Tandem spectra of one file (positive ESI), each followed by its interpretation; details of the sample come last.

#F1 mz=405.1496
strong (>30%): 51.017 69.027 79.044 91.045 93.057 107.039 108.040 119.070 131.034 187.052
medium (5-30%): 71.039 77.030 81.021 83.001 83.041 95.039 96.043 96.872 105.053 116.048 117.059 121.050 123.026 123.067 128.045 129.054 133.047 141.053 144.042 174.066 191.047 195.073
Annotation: Low-mass fragments fit 119.070 C5H11O3+, 105.053 C4H9O3+. Observed at 1.5 min.

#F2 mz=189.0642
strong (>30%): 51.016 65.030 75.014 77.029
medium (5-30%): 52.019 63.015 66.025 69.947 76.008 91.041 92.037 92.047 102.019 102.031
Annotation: The ion is C10H9N2O2+. This scan alone may not settle the call. Much of the strong signal is not assigned to this ion. Observed at 1.5 min.

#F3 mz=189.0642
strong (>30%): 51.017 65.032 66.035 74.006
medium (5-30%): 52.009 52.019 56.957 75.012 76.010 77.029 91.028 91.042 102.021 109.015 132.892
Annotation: The ion is C10H9N2O2+. This scan alone may not settle the call. Much of the strong signal is not assigned to this ion. Observed at 1.5 min.

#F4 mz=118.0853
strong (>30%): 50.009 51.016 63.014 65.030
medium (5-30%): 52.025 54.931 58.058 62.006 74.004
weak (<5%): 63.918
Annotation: The ion is C5H12NO2+. This scan alone may not settle the call. Much of the strong signal is not assigned to this ion. Observed at 1.5 min.

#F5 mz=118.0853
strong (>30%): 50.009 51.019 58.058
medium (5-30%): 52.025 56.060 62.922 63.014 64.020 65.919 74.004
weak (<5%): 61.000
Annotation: The ion is C5H12NO2+. This scan alone may not settle the call. Much of the strong signal is not assigned to this ion. Observed at 1.5 min.

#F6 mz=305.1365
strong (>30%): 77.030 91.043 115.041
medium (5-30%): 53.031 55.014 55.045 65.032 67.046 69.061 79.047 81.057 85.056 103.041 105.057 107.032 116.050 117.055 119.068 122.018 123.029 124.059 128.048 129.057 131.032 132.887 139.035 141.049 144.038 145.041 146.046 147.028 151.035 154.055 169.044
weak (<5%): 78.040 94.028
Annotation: Ion formula probably C17H21O5+. This scan alone may not settle the call. Much of the strong signal is not assigned to this ion. Observed at 1.5 min.

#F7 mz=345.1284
strong (>30%): 79.015 [C3H4NaO+] 80.964 92.051 102.031 115.051 137.017 144.050 170.060 186.050 259.117 [C12H19O6+]
medium (5-30%): 77.037 104.962 106.978 120.077 120.996 128.046 128.058 132.059 140.045 147.020 148.078 161.093 [C9H14NaO+] 165.064 174.088 184.997
Annotation: Likely formula C17H22O6 ([M+Na]+, ion C17H22NaO6+). Another ion of the same compound would help confirm this. Observed at 1.6 min.

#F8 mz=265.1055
strong (>30%): 51.021 [C4H3+] 53.002 [C3HO+] 65.040 [C5H5+] 67.053 [C5H7+] 77.039 [C6H5+]
medium (5-30%): 55.015 57.032 [C3H5O+] 66.038 67.020 78.039 91.054 [C7H7+] 95.048 [C6H7O+] 102.045 105.068 [C8H9+] 115.057 116.055 127.058 128.061 129.061 132.056 133.063 [C9H9O+] 242.751
weak (<5%): 135.041
Annotation: Likely formula C14H16O5 ([M+H]+, ion C14H17O5+). Observed at 1.6 min.

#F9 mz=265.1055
strong (>30%): 51.027 53.038 [C4H5+] 65.038 [C5H5+] 67.054 [C5H7+] 77.037 [C6H5+] 91.054 [C7H7+] 115.050 117.064
medium (5-30%): 53.001 [C3HO+] 54.003 55.018 [C3H3O+] 57.033 [C3H5O+] 68.058 78.041 83.009 92.054 95.084 [C7H11+] 107.051 128.065 152.056
Annotation: Likely formula C14H16O5 ([M+H]+, ion C14H17O5+). Observed at 1.6 min.

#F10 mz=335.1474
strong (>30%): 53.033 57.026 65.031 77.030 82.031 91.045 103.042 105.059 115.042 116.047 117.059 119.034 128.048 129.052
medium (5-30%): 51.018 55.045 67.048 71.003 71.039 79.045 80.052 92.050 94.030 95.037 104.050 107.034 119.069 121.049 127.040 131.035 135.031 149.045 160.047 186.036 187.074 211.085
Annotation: Ion formula probably C18H23O6+. This scan alone may not settle the call. Much of the strong signal is not assigned to this ion. Observed at 1.6 min.

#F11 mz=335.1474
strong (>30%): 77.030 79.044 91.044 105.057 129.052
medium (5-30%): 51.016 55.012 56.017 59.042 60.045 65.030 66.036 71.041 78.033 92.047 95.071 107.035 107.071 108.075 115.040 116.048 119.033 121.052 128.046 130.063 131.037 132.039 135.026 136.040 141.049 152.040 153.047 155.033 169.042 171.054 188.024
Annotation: Ion formula probably C18H23O6+. This scan alone may not settle the call. Much of the strong signal is not assigned to this ion. Observed at 1.6 min.

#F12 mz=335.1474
strong (>30%): 65.037 [C5H5+] 77.038 [C6H5+] 91.053 [C7H7+] 115.053 [C9H7+] 129.065
medium (5-30%): 51.020 53.038 [C4H5+] 55.017 [C3H3O+] 67.055 [C5H7+] 78.041 80.059 82.040 83.048 [C5H7O+] 92.057 93.068 [C7H9+] 103.054 [C8H7+] 105.068 [C8H9+] 106.034 106.074 107.047 108.055 117.065 127.050 128.061 131.045 132.056 133.059 137.053 139.052 141.068 [C11H9+] 143.089 147.080 [C10H11O+] 149.055 158.074 176.071 188.240
Annotation: Ion formula probably C18H23O6+. Observed at 1.7 min.

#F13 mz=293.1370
strong (>30%): 65.038 [C5H5+] 77.037 [C6H5+] 91.053 [C7H7+] 115.051
medium (5-30%): 51.024 [C4H3+] 52.027 53.036 55.016 67.054 [C5H7+] 78.045 79.054 [C6H7+] 82.041 92.054 95.047 [C6H7O+] 103.052 104.066 106.074 107.047 109.061 115.065 116.062 117.032 [C8H5O+] 118.037 121.063 127.048 128.061 129.069 [C10H9+] 133.023 135.045 [C8H7O2+] 137.061 143.044 147.079 [C10H11O+] 155.085 [C12H11+] 164.042 179.062
weak (<5%): 141.074
Annotation: Likely formula C16H20O5 ([M+H]+, ion C16H21O5+). This scan alone may not settle the call. Observed at 1.7 min.

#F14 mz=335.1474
strong (>30%): 65.038 [C5H5+] 77.038 [C6H5+] 91.053 [C7H7+] 115.053 [C9H7+] 128.062 129.065
medium (5-30%): 53.037 [C4H5+] 58.066 69.033 [C4H5O+] 71.050 [C4H7O+] 76.029 79.055 [C6H7+] 89.035 93.069 [C7H9+] 94.046 103.059 105.069 [C8H9+] 107.048 [C7H7O+] 108.055 109.064 [C7H9O+] 111.048 116.058 117.070 [C9H9+] 118.070 119.084 [C9H11+] 127.050 130.073 131.047 [C9H7O+] 140.059 141.071 [C11H9+] 143.047 145.062 147.037 152.061 153.068 [C12H9+] 157.060
Annotation: Likely formula C18H22O6 ([M+H]+, ion C18H23O6+). Observed at 1.7 min.

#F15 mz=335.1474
strong (>30%): 71.047 [C4H7O+] 77.038 [C6H5+] 79.052 91.054 [C7H7+] 105.068 115.053 [C9H7+] 130.070 157.064 [C11H9O+] 169.067
medium (5-30%): 53.002 [C3HO+] 55.016 [C3H3O+] 56.024 65.037 [C5H5+] 67.053 [C5H7+] 81.068 88.017 92.050 103.052 107.045 109.981 116.056 119.084 [C9H11+] 123.079 [C8H11O+] 126.042 128.060 129.074 137.058 [C8H9O2+] 144.080 146.074 147.038 153.073 161.023 [C9H5O3+] 165.068 [C13H9+] 174.098 185.060 [C12H9O2+] 198.061
Annotation: Ion formula probably C18H23O6+. Observed at 1.7 min.

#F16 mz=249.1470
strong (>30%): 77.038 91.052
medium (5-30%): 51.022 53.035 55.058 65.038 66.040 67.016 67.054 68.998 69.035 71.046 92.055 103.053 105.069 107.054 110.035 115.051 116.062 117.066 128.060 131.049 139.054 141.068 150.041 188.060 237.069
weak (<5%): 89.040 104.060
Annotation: The ion is C15H21O3+. This scan alone may not settle the call. Much of the strong signal is not assigned to this ion. Observed at 1.7 min.

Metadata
Source: Antarctic bacteria
Mass spectrometer: Agilent QTOF
Medium: ES
Project: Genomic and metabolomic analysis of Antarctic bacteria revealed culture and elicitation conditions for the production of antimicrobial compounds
